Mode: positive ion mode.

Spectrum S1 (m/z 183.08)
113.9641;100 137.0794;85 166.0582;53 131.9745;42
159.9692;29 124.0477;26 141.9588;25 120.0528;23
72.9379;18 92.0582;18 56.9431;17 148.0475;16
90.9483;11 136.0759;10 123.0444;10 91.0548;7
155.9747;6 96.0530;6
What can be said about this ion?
Small ions: 91.0548 C7H7+. Eluted at 17 s.

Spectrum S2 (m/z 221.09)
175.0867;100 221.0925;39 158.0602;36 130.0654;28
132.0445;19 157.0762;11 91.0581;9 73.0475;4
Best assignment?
Unknown. Eluted at 36 s.

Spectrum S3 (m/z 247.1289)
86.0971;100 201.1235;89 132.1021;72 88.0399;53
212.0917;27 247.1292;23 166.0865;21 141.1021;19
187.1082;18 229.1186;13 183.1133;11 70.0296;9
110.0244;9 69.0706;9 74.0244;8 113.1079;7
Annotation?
Small ions: 141.1021 C7H13N2O+, 132.1021 C6H14NO2+, 113.1079 C6H13N2+, 88.0399 C3H6NO2+. Eluted at 41 s.

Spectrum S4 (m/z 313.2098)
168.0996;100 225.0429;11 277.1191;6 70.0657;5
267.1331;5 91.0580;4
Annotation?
Unassigned. Eluted at 42 s.

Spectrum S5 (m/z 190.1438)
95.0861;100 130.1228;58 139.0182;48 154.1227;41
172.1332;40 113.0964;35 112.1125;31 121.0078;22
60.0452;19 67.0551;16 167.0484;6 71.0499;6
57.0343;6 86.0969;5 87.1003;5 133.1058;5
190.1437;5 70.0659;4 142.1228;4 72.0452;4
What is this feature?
Small ions: 172.1332 C9H18NO2+, 130.1228 C7H16NO+, 113.0964 C7H13O+, 112.1125 C7H14N+, 86.0969 C5H12N+. Eluted at 42 s.

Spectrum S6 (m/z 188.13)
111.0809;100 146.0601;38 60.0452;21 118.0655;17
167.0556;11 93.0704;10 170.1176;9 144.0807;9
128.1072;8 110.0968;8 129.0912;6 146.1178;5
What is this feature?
Small ions: 170.1176 C9H16NO2+, 144.0807 C10H10N+, 129.0912 C7H13O2+, 128.1072 C7H14NO+, 118.0655 C8H8N+, 111.0809 C7H11O+, 110.0968 C7H12N+. Eluted at 50 s.

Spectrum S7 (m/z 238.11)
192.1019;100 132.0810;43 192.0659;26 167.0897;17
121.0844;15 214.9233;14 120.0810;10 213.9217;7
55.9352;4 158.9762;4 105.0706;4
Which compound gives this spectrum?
Small ions: 132.0810 C9H10N+, 120.0810 C8H10N+. Eluted at 60 s.

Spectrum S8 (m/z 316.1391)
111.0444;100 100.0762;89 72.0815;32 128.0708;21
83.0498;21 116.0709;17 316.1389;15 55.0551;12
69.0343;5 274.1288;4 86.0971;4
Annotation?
Small ions: 128.0708 C6H10NO2+, 116.0709 C5H10NO2+, 111.0444 C6H7O2+, 100.0762 C5H10NO+. Eluted at 86 s.

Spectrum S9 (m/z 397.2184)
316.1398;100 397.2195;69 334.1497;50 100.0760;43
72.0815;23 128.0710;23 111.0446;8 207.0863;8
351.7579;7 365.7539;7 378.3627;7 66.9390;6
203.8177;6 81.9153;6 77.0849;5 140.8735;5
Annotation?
Small ions: 128.0710 C6H10NO2+, 111.0446 C6H7O2+, 100.0760 C5H10NO+. Eluted at 89 s.

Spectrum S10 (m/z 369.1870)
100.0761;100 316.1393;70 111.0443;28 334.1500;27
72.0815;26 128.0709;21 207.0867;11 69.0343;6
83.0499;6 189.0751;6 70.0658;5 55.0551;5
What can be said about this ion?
Small ions: 128.0709 C6H10NO2+, 111.0443 C6H7O2+, 100.0761 C5H10NO+. Eluted at 89 s.

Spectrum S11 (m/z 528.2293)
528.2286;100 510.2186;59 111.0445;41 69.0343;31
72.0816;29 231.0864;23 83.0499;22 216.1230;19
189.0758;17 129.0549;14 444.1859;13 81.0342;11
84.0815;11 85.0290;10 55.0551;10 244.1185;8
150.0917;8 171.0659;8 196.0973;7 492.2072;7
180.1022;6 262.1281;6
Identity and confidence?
Small ions: 171.0659 C8H11O4+, 150.0917 C9H12NO+, 129.0549 C6H9O3+, 111.0445 C6H7O2+, 85.0290 C4H5O2+. Eluted at 94 s.

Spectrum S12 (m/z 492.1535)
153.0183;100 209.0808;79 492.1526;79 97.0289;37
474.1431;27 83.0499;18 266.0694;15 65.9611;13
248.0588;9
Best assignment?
Small ions: 153.0183 C7H5O4+, 97.0289 C5H5O2+. Eluted at 97 s.

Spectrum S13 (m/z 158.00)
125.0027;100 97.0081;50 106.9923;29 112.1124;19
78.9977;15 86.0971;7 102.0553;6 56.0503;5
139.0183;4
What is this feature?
Not annotated. Eluted at 98 s.

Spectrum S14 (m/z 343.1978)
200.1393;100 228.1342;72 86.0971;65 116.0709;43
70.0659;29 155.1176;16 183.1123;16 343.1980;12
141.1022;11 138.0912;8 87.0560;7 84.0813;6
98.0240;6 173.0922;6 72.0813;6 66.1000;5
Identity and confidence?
Small ions: 173.0922 C7H13N2O3+, 141.1022 C7H13N2O+, 138.0912 C8H12NO+, 116.0709 C5H10NO2+, 98.0240 C4H4NO2+, 86.0971 C5H12N+, 84.0813 C5H10N+, 72.0813 C4H10N+. Possible markers: 86.0971 (leucine or isoleucine immonium). Eluted at 99 s.

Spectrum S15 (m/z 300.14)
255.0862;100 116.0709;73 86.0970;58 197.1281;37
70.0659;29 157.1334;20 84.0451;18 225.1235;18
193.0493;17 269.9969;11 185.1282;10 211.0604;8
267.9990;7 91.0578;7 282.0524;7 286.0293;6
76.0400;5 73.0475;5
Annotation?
Small ions: 86.0970 C5H12N+. Possible markers: 86.0970 (leucine or isoleucine immonium). Eluted at 99 s.

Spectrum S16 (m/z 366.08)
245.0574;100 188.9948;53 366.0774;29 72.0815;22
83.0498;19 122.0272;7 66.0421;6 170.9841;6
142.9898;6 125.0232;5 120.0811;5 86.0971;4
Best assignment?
Small ions: 125.0232 C6H5O3+, 83.0498 C5H7O+. Eluted at 104 s.

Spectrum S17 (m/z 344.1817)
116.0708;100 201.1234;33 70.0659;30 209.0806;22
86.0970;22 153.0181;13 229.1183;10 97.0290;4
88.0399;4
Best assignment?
Small ions: 116.0708 C5H10NO2+, 86.0970 C5H12N+. Possible markers: 86.0970 (leucine or isoleucine immonium). Eluted at 104 s.

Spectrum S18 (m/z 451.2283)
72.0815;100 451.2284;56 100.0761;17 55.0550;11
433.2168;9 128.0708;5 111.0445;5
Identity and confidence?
Small ions: 128.0708 C6H10NO2+, 100.0761 C5H10NO+. Eluted at 107 s.

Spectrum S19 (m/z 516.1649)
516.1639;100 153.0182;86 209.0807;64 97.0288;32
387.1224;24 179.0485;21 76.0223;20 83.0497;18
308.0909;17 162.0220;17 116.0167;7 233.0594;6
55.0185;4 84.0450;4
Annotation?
Small ions: 97.0288 C5H5O2+, 83.0497 C5H7O+. Eluted at 110 s.

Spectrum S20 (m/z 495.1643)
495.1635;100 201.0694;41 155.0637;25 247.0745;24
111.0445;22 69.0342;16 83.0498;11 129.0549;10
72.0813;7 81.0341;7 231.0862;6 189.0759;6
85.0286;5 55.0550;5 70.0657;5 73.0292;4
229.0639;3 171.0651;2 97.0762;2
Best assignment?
Small ions: 129.0549 C6H9O3+, 111.0445 C6H7O2+, 85.0286 C4H5O2+, 81.0341 C5H5O+, 72.0813 C4H10N+, 70.0657 C4H8N+. Eluted at 113 s.

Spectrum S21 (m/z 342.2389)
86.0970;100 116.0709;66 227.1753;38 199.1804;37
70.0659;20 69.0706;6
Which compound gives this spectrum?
Small ions: 116.0709 C5H10NO2+, 86.0970 C5H12N+. Possible markers: 86.0970 (leucine or isoleucine immonium). Eluted at 115 s.

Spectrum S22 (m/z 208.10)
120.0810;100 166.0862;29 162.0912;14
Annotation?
No annotation. Eluted at 123 s.

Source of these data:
Species: Curvularia lunata
Mass spectrometer: Q Exactive Plus
Preparation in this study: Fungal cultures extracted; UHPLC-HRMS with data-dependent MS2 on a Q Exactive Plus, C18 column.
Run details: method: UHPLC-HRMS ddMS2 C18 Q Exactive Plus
Dataset: environmental fungi dataset 01
Accession: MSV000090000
